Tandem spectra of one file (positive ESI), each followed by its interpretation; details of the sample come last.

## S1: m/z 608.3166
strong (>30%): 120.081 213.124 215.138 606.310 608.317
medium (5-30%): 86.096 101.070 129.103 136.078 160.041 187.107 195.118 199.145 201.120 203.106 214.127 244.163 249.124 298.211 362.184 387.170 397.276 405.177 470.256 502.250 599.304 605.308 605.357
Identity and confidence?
Fragments with one fitting formula: 129.103 C6H13N2O+, 120.081 C8H10N+, 86.096 C5H12N+. Often a marker: 120.081 (phenylalanine immonium), 86.096 (leucine or isoleucine immonium); isomers are possible. No confident formula. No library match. Retention 188 s.

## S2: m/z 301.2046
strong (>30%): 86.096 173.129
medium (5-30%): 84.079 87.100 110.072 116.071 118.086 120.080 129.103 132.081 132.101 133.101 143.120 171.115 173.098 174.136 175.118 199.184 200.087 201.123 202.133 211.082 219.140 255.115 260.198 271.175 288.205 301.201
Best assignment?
Fragments with one fitting formula: 132.081 C9H10N+, 129.103 C6H13N2O+, 86.096 C5H12N+. Often a marker: 86.096 (leucine or isoleucine immonium); isomers are possible. No confident formula. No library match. Retention 188 s.

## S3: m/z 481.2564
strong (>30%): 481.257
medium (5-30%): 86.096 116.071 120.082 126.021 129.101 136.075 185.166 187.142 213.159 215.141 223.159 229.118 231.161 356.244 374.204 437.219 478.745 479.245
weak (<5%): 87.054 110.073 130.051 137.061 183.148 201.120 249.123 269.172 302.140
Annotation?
Fragments with one fitting formula: 116.071 C5H10NO2+, 86.096 C5H12N+. Often a marker: 86.096 (leucine or isoleucine immonium); isomers are possible. No confident formula. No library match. Retention 190 s.

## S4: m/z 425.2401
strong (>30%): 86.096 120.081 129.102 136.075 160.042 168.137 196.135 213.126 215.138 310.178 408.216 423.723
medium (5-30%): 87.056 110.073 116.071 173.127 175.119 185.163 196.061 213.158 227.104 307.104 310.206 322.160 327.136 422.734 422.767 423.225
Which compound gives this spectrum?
Best ion formula, uncertain: C20H33N4O6+. This scan alone may not settle the call. Retention 190 s.

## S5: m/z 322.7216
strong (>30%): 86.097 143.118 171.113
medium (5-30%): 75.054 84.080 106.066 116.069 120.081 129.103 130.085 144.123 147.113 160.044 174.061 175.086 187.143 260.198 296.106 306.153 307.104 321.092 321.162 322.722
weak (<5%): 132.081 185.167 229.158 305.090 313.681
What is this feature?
Fragments with one fitting formula: 120.081 C8H10N+, 106.066 C7H8N+, 86.097 C5H12N+, 84.080 C5H10N+. Often a marker: 86.097 (leucine or isoleucine immonium); isomers are possible. No confident formula. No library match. Retention 193 s.

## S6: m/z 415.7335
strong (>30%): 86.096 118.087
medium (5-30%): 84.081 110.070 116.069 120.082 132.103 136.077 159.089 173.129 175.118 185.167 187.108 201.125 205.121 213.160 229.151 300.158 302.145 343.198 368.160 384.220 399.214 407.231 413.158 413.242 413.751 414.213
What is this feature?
Fragments with one fitting formula: 173.129 C8H17N2O2+, 132.103 C6H14NO2+, 120.082 C8H10N+, 118.087 C5H12NO2+, 86.096 C5H12N+, 84.081 C5H10N+. Often a marker: 86.096 (leucine or isoleucine immonium), 84.081 (lysine or pipecolate immonium); isomers are possible. No confident formula. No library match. Retention 194 s.

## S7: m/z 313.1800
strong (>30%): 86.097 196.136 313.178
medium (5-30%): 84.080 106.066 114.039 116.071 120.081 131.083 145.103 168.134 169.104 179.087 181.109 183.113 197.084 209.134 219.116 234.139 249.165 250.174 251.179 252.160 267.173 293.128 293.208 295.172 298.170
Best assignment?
Mass differences fit CH2O2 + H2O to 249.165. Fragments with one fitting formula: 120.081 C8H10N+, 106.066 C7H8N+. Often a marker: 120.081 (phenylalanine immonium); isomers are possible. No confident formula. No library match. Retention 199 s.

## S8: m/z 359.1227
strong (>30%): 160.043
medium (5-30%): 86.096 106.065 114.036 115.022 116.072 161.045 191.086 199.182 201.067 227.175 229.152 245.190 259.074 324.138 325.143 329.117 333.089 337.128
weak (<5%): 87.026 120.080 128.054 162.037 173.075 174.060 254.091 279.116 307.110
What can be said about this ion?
Fragments with one fitting formula: 106.065 C7H8N+, 86.096 C5H12N+. No confident formula. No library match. Retention 207 s.

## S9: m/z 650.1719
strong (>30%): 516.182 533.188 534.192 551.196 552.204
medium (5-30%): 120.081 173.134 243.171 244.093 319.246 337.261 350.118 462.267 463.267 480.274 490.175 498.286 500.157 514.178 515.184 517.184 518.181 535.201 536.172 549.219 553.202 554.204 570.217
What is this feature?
Mass differences fit SO3 to 570.217. Fragments with one fitting formula: 120.081 C8H10N+. No confident formula. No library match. Retention 207 s.

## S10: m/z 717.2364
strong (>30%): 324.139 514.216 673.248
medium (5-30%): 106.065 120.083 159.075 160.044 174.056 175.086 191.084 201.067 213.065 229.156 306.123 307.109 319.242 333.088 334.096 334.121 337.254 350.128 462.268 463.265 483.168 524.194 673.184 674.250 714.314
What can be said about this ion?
Best ion formula, uncertain: C32H41N6O9S2+. Retention 213 s.
Peaks: m/z 106.065 C7H8N+; m/z 175.086 C10H11N2O+; m/z 201.067 C11H9N2O2+; m/z 213.065 C4H13N4O4S+; m/z 337.254 C24H33O+; m/z 673.248 C31H41N6O7S2+
Chance of each structure for C32H40N6O9S2 [M+H]+: CC1(C)SC(CN(C(=O)O)C(=O)C(NC(=O)C(NC(=O)C(N)c2ccccc2)C2NC(C(=O)O)C(C)(C)S2)c2ccccc2)NC1C(=O)O (0.29); CC1(C)SC(C(NC(=O)C(NC(=O)C(NC(=O)C(N)c2ccccc2)C2NC(C(=O)O)C(C)(C)S2)c2ccccc2)C(=O)O)NC1C(=O)O (0.16); other (0.55)

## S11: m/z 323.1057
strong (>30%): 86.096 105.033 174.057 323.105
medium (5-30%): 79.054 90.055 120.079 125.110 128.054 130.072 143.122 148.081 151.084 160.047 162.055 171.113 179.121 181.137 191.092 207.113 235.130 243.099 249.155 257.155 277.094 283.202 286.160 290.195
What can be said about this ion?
Composition C15H19N2O4S+; not identified further. This scan alone may not settle the call. Retention 214 s.

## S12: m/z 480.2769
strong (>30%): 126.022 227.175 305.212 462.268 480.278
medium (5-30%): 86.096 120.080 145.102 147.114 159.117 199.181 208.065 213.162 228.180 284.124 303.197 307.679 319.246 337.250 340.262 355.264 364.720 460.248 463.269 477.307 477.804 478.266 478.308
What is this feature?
Composition C26H42NO5S+; not identified further. Retention 217 s.

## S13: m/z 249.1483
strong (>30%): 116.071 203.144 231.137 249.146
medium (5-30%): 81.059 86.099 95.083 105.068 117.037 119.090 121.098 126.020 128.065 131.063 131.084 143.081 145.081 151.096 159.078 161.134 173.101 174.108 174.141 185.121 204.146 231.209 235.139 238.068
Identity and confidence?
Composition C15H21O3+; not identified further. Retention 219 s.

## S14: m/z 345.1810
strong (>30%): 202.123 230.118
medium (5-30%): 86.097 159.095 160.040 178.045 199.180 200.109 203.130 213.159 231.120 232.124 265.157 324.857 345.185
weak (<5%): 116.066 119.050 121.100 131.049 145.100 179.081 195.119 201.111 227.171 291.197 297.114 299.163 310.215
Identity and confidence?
Best ion formula, uncertain: C19H25N2O4+. Retention 221 s.
Peaks: m/z 86.097 C5H12N+; m/z 131.049 C9H7O+; m/z 160.040 C9H6NO2+; m/z 179.081 C9H11N2O2+; m/z 202.123 C13H16NO+; m/z 203.130 C13H17NO+•; m/z 213.159 C11H21N2O2+; m/z 230.118 C14H16NO2+; m/z 345.185 C19H25N2O4+ precursor
Chance of each structure for C19H24N2O4 [M+H]+: CC(C)C(NC(=O)C=Cc1ccccc1)C(=O)N1CCCC1C(=O)O (0.16); O=C(O)C1CCCN1C(=O)C1CCCN1C(=O)CCc1ccccc1 (in silico) (0.07); other (0.77)

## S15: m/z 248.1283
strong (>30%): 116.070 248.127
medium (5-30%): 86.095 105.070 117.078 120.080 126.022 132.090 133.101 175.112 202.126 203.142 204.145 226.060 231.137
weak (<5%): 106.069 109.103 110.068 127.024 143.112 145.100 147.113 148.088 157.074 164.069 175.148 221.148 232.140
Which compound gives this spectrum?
Ion C14H18NO3+, likely [M+H]+ of C14H17NO3; structure open. Retention 225 s.

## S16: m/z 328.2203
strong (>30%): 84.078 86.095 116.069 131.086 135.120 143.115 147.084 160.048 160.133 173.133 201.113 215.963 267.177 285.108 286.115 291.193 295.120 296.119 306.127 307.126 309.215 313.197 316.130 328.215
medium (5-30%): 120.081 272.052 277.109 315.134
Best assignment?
Fragments with one fitting formula: 120.081 C8H10N+. Often a marker: 120.081 (phenylalanine immonium); isomers are possible. No confident formula. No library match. Retention 228 s.

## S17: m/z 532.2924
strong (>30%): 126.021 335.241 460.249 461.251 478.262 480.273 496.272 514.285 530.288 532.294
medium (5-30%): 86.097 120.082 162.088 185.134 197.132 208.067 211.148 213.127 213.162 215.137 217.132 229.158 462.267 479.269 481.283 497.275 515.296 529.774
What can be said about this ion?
Ion C26H46NO8S+, likely [M+H]+ of C26H45NO8S; structure open. Likely class: Steroids and steroid derivatives. This scan alone may not settle the call. Retention 229 s.
Peaks: m/z 86.097 C5H12N+; m/z 120.082 C8H10N+; m/z 185.134 C14H17+; m/z 211.148 C16H19+; m/z 213.127 C15H17O+; m/z 229.158 C16H21O+; m/z 335.241 C21H35OS+; m/z 460.249 C23H40O7S+•; m/z 478.262 C26H40NO5S+; m/z 479.269 C23H43O8S+; m/z 496.272 C26H42NO6S+; m/z 514.285 C26H44NO7S+

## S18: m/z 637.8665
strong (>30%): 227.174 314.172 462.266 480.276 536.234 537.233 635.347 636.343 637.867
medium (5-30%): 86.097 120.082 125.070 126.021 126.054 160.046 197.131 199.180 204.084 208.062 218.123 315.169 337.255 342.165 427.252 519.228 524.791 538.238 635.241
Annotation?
Fragments with one fitting formula: 120.082 C8H10N+, 86.097 C5H12N+. Often a marker: 120.082 (phenylalanine immonium), 86.097 (leucine or isoleucine immonium); isomers are possible. No confident formula. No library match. Retention 232 s.

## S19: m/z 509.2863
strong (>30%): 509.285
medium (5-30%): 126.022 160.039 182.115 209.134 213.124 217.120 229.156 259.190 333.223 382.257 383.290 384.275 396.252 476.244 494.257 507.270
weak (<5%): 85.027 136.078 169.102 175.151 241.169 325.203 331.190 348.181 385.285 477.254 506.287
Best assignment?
Fragments with one fitting formula: 169.102 C13H13+. No confident formula. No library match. Retention 235 s.

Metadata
Sample origin: Mus musculus
Mass spectrometer: maXis
Preparation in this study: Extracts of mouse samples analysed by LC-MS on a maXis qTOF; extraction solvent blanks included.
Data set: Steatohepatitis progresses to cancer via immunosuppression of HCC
Tags: HCC, NAFLD, NASH
Repository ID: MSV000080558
